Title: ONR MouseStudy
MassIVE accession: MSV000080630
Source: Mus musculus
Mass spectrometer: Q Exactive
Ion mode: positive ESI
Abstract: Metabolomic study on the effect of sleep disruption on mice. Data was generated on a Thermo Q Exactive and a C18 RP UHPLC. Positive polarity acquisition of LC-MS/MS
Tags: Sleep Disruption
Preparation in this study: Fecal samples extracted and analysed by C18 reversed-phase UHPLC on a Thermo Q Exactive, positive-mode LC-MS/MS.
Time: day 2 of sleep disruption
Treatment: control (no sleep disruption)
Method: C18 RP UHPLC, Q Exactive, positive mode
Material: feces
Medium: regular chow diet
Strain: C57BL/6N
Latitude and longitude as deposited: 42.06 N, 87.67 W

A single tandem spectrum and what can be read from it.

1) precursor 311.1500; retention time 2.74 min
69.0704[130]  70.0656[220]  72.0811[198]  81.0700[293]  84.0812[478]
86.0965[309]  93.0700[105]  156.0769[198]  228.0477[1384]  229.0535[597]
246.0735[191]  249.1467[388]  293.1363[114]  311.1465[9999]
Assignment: Likely metal adduct ion.
